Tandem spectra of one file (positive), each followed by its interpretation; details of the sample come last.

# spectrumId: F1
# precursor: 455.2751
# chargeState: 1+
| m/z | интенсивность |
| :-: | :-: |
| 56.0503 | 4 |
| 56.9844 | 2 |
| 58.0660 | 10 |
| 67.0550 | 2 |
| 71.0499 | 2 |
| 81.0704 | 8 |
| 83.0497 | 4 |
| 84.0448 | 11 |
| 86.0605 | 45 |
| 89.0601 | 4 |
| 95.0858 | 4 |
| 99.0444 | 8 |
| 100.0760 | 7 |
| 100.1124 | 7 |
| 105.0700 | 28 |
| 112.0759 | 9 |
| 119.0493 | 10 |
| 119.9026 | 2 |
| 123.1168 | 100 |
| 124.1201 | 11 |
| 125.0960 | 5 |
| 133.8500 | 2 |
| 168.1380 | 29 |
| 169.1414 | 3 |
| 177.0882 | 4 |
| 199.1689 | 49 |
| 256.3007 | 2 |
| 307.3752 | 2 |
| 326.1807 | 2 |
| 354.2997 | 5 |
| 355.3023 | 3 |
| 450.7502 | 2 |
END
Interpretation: Candidate ion formulas, none certain: C23H39N2O7+ (86% of fragment height). Under C23H39N2O7+: peaks explained: 199.1689 C12H23O2+, 168.1380 C10H18NO+, 125.0960 C8H13O+, 119.0493 C8H7O+, 112.0759 C6H10NO+, 105.0700 C8H9+, 100.1124 C6H14N+, 100.0760 C5H10NO+, 99.0444 C5H7O2+, 95.0858 C7H11+, 89.0601 C4H9O2+, 86.0605 C4H8NO+, 84.0448 C4H6NO+, 83.0497 C5H7O+, 81.0704 C6H9+, 58.0660 C3H8N+, 56.0503 C3H6N+. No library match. Elutes at 312 s. CE 30.

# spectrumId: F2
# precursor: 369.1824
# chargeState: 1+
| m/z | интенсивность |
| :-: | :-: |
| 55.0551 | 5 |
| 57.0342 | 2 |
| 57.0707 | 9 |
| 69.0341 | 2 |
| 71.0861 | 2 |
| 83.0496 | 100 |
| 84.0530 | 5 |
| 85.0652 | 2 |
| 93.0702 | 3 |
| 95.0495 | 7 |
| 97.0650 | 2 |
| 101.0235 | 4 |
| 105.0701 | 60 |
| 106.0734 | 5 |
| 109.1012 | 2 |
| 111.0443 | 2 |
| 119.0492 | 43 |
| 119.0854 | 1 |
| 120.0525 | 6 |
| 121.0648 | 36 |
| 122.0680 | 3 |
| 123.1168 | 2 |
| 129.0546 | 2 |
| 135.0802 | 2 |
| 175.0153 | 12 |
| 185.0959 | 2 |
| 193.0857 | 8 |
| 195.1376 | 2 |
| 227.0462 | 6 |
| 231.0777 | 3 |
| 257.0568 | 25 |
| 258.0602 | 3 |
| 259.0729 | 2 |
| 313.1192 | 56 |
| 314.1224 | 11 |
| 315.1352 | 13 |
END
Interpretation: Low-mass fragments fit 121.0648 C8H9O+, 105.0701 C8H9+, 95.0495 C6H7O+, 83.0496 C5H7O+. No confident formula. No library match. Elutes at 313 s. CE 30.

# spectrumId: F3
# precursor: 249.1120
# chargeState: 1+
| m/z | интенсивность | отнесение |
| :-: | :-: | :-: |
| 55.0550 | 3 |  |
| 57.0342 | 4 |  |
| 57.0707 | 14 | C4H9+ |
| 67.0550 | 4 |  |
| 69.0342 | 13 | C4H5O+ |
| 71.0497 | 4 |  |
| 71.0862 | 4 |  |
| 81.0704 | 9 | C6H9+ |
| 83.0496 | 19 | C5H7O+ |
| 83.0860 | 4 |  |
| 85.0288 | 7 | C4H5O2+ |
| 85.0652 | 7 | C5H9O+ |
| 85.1016 | 3 |  |
| 89.0602 | 7 |  |
| 93.0702 | 8 | C7H9+ |
| 95.0495 | 96 | C6H7O+ |
| 95.0859 | 10 | C7H11+ |
| 96.0527 | 7 |  |
| 97.0650 | 4 | C6H9O+ |
| 105.0701 | 13 | C8H9+ |
| 109.1012 | 13 | C8H13+ |
| 111.0441 | 4 |  |
| 113.0600 | 18 | C6H9O2+ |
| 119.0492 | 100 | C8H7O+ |
| 119.0854 | 9 | C9H11+ |
| 120.0526 | 4 |  |
| 121.0648 | 8 | C8H9O+ |
| 121.1012 | 9 | C9H13+ |
| 123.0803 | 4 | C8H11O+ |
| 129.0545 | 4 |  |
| 167.0831 | 11 |  |
| 175.1477 | 4 |  |
| 189.1634 | 8 |  |
| 193.1223 | 9 | C12H17O2+ loss of C2O2 |
| 231.2101 | 4 |  |
| 249.1116 | 13 | precursor |
END
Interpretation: Composition C14H17O4+; not identified further. A better scan would help confirm this. (p = 0.96). Elutes at 312 s. CE 30.

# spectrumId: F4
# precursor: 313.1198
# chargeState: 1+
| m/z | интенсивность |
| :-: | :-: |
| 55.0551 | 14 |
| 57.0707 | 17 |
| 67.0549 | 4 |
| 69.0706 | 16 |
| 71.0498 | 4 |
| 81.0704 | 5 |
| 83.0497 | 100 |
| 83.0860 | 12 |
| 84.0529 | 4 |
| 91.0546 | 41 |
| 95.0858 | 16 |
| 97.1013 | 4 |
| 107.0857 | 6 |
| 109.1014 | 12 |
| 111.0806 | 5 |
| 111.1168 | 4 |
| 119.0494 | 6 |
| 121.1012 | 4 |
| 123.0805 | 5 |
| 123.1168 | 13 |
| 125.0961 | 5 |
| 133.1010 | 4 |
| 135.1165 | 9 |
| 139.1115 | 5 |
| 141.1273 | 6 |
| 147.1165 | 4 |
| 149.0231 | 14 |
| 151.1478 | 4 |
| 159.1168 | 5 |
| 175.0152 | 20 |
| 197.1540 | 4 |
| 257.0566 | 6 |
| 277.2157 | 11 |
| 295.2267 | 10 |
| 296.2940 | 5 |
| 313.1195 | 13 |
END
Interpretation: Candidate ion formulas, none certain: C15H22O5P+ (78% of fragment height). Top candidate: [M+H]+ of C15H21O5P. Under C15H22O5P+: fragment formulas: 175.0152 C6H8O4P+, 159.1168 C12H15+, 147.1165 C11H15+, 141.1273 C9H17O+, 139.1115 C9H15O+, 135.1165 C10H15+, 125.0961 C8H13O+, 123.0805 C8H11O+, 121.1012 C9H13+, 119.0494 C8H7O+, 111.0806 C7H11O+, 109.1014 C8H13+, 107.0857 C8H11+, 95.0858 C7H11+, 91.0546 C7H7+, 83.0860 C6H11+, 83.0497 C5H7O+, 81.0704 C6H9+, 69.0706 C5H9+, 67.0549 C5H7+, 57.0707 C4H9+, 55.0551 C4H7+. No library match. Elutes at 313 s. CE 30.

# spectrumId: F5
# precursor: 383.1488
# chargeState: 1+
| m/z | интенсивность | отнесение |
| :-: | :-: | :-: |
| 55.0551 | 1 |  |
| 57.0706 | 2 |  |
| 69.0341 | 1 |  |
| 69.0706 | 1 |  |
| 71.0861 | 1 |  |
| 74.0406 | 1 |  |
| 81.0340 | 5 | C5H5O+ |
| 83.0496 | 5 | C5H7O+ |
| 85.0654 | 1 |  |
| 87.0446 | 1 |  |
| 91.0546 | 1 |  |
| 93.0337 | 1 |  |
| 95.0860 | 2 |  |
| 104.0709 | 3 |  |
| 105.0701 | 5 | C8H9+ |
| 107.0858 | 1 |  |
| 109.0650 | 1 |  |
| 109.1015 | 4 |  |
| 111.0442 | 24 | C6H7O2+ |
| 111.9662 | 1 |  |
| 113.0598 | 2 |  |
| 115.0752 | 1 |  |
| 119.0492 | 100 | C8H7O+ |
| 120.0526 | 10 |  |
| 121.0651 | 1 |  |
| 123.1168 | 2 |  |
| 140.8508 | 1 |  |
| 155.1065 | 1 |  |
| 164.9298 | 2 |  |
| 184.9474 | 1 |  |
| 190.2158 | 1 |  |
| 195.1376 | 2 |  |
| 266.8777 | 1 |  |
| 275.9685 | 1 |  |
| 337.0812 | 1 |  |
END
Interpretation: Ion C22H23O6+, likely [M+H]+ of C22H22O6; structure open. (p = 0.88). Elutes at 315 s. CE 30.
Structure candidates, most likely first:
Cc1ccc(C(=O)OC2COC3C(OC(=O)c4ccc(C)cc4)COC23)cc1 as [M+H]+, p=0.24
Cc1ccc(C(=O)OC2OC3COC(c4ccc(C)cc4)OC3C(O)C2O)cc1 as [M+H-H2O]+, p=0.04
Cc1ccccc1C(=O)OC1COC2C(OC(=O)c3ccccc3C)COC12 as [M+H]+, p=0.04
Cc1ccc(C(=O)OC2COC3C2OC2OC(c4ccc(C)cc4)OC23)cc1 as [M+H]+ (in silico), p=0.03
other, p=0.65

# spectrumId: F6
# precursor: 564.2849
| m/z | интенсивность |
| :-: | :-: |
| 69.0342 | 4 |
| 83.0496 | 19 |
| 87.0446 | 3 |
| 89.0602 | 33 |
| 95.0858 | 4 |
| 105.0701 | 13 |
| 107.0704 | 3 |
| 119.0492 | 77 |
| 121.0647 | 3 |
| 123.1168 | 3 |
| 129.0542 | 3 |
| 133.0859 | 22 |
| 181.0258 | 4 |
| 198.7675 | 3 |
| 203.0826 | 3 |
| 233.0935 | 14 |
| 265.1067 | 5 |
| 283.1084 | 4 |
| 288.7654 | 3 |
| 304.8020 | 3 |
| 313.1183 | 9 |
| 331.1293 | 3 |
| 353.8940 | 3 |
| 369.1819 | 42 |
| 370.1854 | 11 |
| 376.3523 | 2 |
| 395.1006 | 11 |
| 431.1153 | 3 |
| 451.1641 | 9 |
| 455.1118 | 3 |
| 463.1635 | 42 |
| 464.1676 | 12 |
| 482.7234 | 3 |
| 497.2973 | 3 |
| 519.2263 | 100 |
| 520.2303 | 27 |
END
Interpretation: Low-mass fragments fit 133.0859 C6H13O3+, 105.0701 C8H9+, 89.0602 C4H9O2+, 83.0496 C5H7O+. Possible markers: 133.0859 (polyethylene glycol unit), 89.0602 (polyethylene glycol unit). No confident formula. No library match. Elutes at 317 s. CE 30.

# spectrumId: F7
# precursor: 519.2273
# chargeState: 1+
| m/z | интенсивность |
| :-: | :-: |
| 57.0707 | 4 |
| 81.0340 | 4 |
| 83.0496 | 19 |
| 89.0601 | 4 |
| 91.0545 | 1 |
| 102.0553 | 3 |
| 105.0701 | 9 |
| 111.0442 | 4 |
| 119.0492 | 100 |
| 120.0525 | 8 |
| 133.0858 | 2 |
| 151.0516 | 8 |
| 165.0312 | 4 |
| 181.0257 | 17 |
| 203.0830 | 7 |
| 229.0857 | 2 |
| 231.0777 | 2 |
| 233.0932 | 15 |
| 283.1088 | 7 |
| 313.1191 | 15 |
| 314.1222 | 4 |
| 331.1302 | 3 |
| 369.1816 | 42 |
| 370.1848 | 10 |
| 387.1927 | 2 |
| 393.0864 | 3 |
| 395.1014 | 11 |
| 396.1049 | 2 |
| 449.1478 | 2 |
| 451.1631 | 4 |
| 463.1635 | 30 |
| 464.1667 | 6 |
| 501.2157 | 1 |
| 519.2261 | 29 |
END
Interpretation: Low-mass fragments fit 105.0701 C8H9+, 83.0496 C5H7O+. No confident formula. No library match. Elutes at 314 s. CE 30.

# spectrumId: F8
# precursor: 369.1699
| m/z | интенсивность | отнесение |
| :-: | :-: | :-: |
| 55.0550 | 6 | C4H7+ |
| 57.0707 | 11 | C4H9+ |
| 69.0341 | 3 |  |
| 71.0861 | 1 |  |
| 83.0496 | 100 | C5H7O+ |
| 84.0530 | 5 |  |
| 85.0652 | 2 |  |
| 93.0703 | 5 | C7H9+ |
| 95.0495 | 9 | C6H7O+ |
| 101.0236 | 4 |  |
| 105.0701 | 52 | C8H9+ |
| 106.0735 | 5 |  |
| 109.1013 | 2 |  |
| 111.0441 | 2 |  |
| 113.0598 | 1 |  |
| 119.0492 | 41 | C8H7O+ |
| 120.0524 | 6 |  |
| 121.0648 | 34 | C8H9O+ |
| 122.0680 | 4 |  |
| 129.0547 | 3 |  |
| 135.0804 | 2 |  |
| 147.1168 | 2 |  |
| 175.0152 | 14 |  |
| 193.0855 | 5 | C11H13O3+ |
| 195.1376 | 2 |  |
| 227.0461 | 5 |  |
| 231.0778 | 4 |  |
| 257.0567 | 26 |  |
| 258.0604 | 3 |  |
| 259.0722 | 1 |  |
| 313.1191 | 58 |  |
| 314.1226 | 11 |  |
| 315.1349 | 13 |  |
END
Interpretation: Best ion formula, uncertain: C22H25O5+. (p = 0.63) The spectrum may be mixed. Elutes at 314 s. CE 30.

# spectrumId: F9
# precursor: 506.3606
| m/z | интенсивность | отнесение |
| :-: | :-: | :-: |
| 57.0707 | 5 | C4H9+ |
| 60.0815 | 5 | C3H10N+ |
| 69.0706 | 2 |  |
| 73.0655 | 1 |  |
| 81.0704 | 2 |  |
| 83.0496 | 5 | C5H7O+ |
| 83.0860 | 4 |  |
| 86.0969 | 20 | C5H12N+ |
| 95.0859 | 4 |  |
| 97.1015 | 1 |  |
| 104.1072 | 100 | C5H14NO+ |
| 105.0701 | 15 | C8H9+ |
| 109.1014 | 2 |  |
| 111.0443 | 1 |  |
| 117.0099 | 7 |  |
| 119.0491 | 7 | C8H7O+ |
| 121.0648 | 1 |  |
| 123.1167 | 2 |  |
| 124.9996 | 5 | C2H6O4P+ |
| 149.1324 | 1 |  |
| 165.0307 | 2 |  |
| 181.0255 | 9 | C5H10O5P+ |
| 184.0730 | 25 | C5H15NO4P+ |
| 240.0988 | 9 |  |
| 244.9969 | 2 |  |
| 321.0284 | 15 |  |
| 367.2832 | 21 |  |
| 377.0909 | 16 |  |
| 378.0945 | 1 |  |
| 405.1227 | 10 |  |
| 407.1029 | 3 |  |
| 433.1526 | 4 |  |
| 461.1844 | 7 |  |
| 463.1670 | 1 |  |
| 504.2367 | 3 |  |
| 506.3595 | 20 | precursor |
END
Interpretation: Ion C26H53NO6P+, likely [M+H]+ of C26H52NO6P; structure open. (p = 0.86) The spectrum may be mixed. Elutes at 317 s. CE 30.

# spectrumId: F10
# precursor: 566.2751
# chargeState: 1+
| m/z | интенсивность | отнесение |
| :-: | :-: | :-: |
| 64.0140 | 1 |  |
| 65.9319 | 1 |  |
| 69.0188 | 1 |  |
| 69.0342 | 1 |  |
| 81.0340 | 2 |  |
| 83.0496 | 9 | C5H7O+ |
| 89.0601 | 9 |  |
| 91.0551 | 2 |  |
| 99.0807 | 2 |  |
| 105.0701 | 8 | C8H9+ |
| 111.0442 | 2 |  |
| 113.0602 | 2 |  |
| 119.0492 | 100 | C8H7O+ |
| 120.0525 | 9 |  |
| 121.0644 | 2 |  |
| 129.0546 | 3 |  |
| 133.0860 | 3 |  |
| 134.1533 | 1 |  |
| 205.8673 | 1 |  |
| 265.1063 | 9 |  |
| 266.1099 | 2 |  |
| 283.1096 | 2 |  |
| 313.1189 | 2 |  |
| 332.6886 | 2 |  |
| 369.1817 | 7 |  |
| 370.1848 | 2 |  |
| 395.0995 | 2 |  |
| 410.8384 | 1 |  |
| 451.1638 | 2 |  |
| 461.6510 | 1 |  |
| 463.1632 | 8 |  |
| 464.1665 | 3 |  |
| 487.3408 | 2 |  |
| 519.2259 | 15 | C30H33NO7+• |
| 520.2285 | 12 |  |
| 521.2325 | 3 |  |
END
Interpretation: Ion C32H40NO8+, likely [M+NH4]+ of C32H36O8; structure open. (p = 0.79). Elutes at 316 s. CE 30.

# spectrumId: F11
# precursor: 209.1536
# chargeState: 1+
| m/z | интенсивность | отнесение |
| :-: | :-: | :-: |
| 57.0707 | 3 | C4H9+ |
| 95.0494 | 1 | C6H7O+ |
| 95.0858 | 1 | C7H11+ |
| 105.0448 | 1 |  |
| 107.0856 | 1 | C8H11+ |
| 109.0650 | 1 | C7H9O+ |
| 109.1013 | 1 | C8H13+ |
| 121.1011 | 1 | C9H13+ loss of C4H8O2 |
| 123.0803 | 1 | C8H11O+ loss of C5H10O |
| 123.1168 | 1 |  |
| 141.0002 | 4 |  |
| 149.0960 | 1 | C10H13O+ loss of C3H8O |
| 149.1323 | 1 | C11H17+ loss of C2H4O2 |
| 151.0751 | 1 | C9H11O2+ loss of C4H10 |
| 153.0907 | 1 | C9H13O2+ loss of C4H8 |
| 193.1220 | 1 | C12H17O2+ loss of CH4 |
| 209.1532 | 100 | precursor |
END
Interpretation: Ion C13H21O2+, likely [M+H]+ of C13H20O2; structure open. (p = 0.83). Elutes at 312 s. CE 30.

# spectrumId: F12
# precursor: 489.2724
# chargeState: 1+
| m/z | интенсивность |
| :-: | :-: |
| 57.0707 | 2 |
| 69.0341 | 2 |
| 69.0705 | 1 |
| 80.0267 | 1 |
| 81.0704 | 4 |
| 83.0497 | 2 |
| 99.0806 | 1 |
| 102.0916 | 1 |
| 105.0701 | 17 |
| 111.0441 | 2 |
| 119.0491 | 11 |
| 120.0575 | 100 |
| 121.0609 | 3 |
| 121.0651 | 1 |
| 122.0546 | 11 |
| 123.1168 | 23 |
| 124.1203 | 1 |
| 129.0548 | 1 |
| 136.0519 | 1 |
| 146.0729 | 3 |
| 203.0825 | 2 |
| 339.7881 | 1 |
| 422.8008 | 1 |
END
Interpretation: Low-mass fragments fit 105.0701 C8H9+. Candidate ion formulas, none certain: C24H42ClN2O6+ (87% of fragment height). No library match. Elutes at 312 s. CE 30.

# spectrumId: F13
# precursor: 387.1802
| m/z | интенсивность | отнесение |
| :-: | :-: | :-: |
| 57.0707 | 4 |  |
| 69.0342 | 1 |  |
| 71.0498 | 3 |  |
| 71.0862 | 6 | C5H11+ |
| 83.0497 | 11 | C5H7O+ |
| 85.0288 | 1 |  |
| 89.0601 | 2 |  |
| 95.0495 | 1 |  |
| 95.0859 | 1 |  |
| 101.0600 | 4 |  |
| 105.0701 | 100 | C8H9+ |
| 106.0734 | 10 |  |
| 109.1014 | 1 |  |
| 119.0492 | 21 | C8H7O+ |
| 120.0525 | 3 |  |
| 121.0648 | 6 | C8H9O+ |
| 123.1169 | 1 |  |
| 129.0546 | 1 |  |
| 145.1010 | 2 |  |
| 175.0152 | 15 |  |
| 231.0777 | 6 |  |
| 275.0671 | 7 |  |
| 287.1401 | 6 |  |
| 313.1188 | 7 |  |
| 331.1298 | 42 |  |
| 332.1330 | 6 |  |
END
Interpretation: [M+H]+ of C22H26O6; a weak lead is Cc1ccc(C2OC3COC(c4ccc(C)cc4)OC3C(C(O)CO)O2)cc1 or something close to it. (p = 0.51) The spectrum may be mixed. Elutes at 317 s. CE 30.
Structure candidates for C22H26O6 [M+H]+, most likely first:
Cc1ccc(C2OC3COC(c4ccc(C)cc4)OC3C(C(O)CO)O2)cc1, p=0.25
Cc1cccc(C2OC3COC(c4cccc(C)c4)OC3C(C(O)CO)O2)c1, p=0.05
Cc1ccccc1C1OC2COC(c3ccccc3C)OC2C(C(O)CO)O1, p=0.05
Cc1ccc(C2OCC(C(O)C(O)C3COC(c4ccc(C)cc4)O3)O2)cc1, p=0.05
Cc1ccc(C2OCC(C3OC(c4ccc(C)cc4)OC3C(O)CO)O2)cc1, p=0.04
other, p=0.56

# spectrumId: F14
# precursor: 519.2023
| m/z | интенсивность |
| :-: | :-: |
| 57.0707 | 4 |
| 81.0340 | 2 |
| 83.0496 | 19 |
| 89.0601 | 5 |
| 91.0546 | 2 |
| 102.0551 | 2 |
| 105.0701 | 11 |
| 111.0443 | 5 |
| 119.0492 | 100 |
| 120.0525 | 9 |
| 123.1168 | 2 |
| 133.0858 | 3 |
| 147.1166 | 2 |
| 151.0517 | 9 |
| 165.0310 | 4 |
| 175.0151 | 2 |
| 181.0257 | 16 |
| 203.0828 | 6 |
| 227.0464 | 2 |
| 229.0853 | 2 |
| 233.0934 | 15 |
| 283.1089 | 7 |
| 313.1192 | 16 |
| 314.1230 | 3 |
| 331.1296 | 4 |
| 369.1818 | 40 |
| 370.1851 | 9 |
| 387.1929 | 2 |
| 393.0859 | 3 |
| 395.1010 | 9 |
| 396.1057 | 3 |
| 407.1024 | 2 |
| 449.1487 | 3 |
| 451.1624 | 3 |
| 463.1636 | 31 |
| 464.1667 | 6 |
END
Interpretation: Low-mass fragments fit 111.0443 C6H7O2+, 105.0701 C8H9+, 83.0496 C5H7O+. No confident formula. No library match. The spectrum may be mixed. Elutes at 316 s. CE 30.

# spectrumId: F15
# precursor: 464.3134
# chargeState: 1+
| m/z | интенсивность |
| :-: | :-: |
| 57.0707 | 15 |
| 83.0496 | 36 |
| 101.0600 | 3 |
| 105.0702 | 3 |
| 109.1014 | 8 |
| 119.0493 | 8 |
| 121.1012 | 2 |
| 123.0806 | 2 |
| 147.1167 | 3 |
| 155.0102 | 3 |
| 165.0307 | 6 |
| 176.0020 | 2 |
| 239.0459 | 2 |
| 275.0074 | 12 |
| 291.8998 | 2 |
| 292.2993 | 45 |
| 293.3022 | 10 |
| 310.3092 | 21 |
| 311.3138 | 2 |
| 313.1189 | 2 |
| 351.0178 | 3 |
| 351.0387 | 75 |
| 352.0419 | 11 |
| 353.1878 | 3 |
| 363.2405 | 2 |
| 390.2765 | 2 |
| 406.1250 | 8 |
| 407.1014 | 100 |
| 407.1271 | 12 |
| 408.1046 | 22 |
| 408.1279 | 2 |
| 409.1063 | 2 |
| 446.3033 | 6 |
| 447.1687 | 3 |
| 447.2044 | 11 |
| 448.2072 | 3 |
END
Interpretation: Composition C23H47NO6P+; not identified further. A better scan would help confirm this. Much of the strong signal is not assigned to this ion. Elutes at 315 s. CE 30.

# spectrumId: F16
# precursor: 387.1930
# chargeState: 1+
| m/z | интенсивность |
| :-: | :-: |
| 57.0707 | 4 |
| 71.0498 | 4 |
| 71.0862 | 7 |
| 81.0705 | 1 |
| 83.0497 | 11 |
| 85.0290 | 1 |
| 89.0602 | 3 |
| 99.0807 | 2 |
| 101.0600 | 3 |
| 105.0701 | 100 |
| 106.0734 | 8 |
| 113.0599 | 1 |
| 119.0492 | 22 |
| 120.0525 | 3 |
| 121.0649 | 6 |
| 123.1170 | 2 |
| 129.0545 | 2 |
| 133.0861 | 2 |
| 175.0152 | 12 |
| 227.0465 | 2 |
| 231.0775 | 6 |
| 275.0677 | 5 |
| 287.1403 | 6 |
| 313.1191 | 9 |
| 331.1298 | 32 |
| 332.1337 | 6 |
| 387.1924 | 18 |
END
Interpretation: Low-mass fragments fit 121.0649 C8H9O+, 105.0701 C8H9+, 83.0497 C5H7O+, 71.0862 C5H11+. No confident formula. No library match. Elutes at 316 s. CE 30.

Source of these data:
Source: Cricetulus griseus
Acquired on: Thermo Q Exactive Orbitrap
Study design: Lipidomics of Golgi membrane from Chinese hamster ovary cells to detect short acyl chain phosphatidylcholines. The finding suggests how short phosphatidic acid and diacylglycerol could be generated for COPI vesicle fission. Only one run is present, so there is no comparison.
Sample metadata: material: Golgi membrane from CHO cells; extract: acidified chloroform/methanol (1:2); chromatography: Reversed phase; ACQUITY BEH C8 column (2.1 × 100 mm, 1.7 µm); Golgi membrane sample
Title: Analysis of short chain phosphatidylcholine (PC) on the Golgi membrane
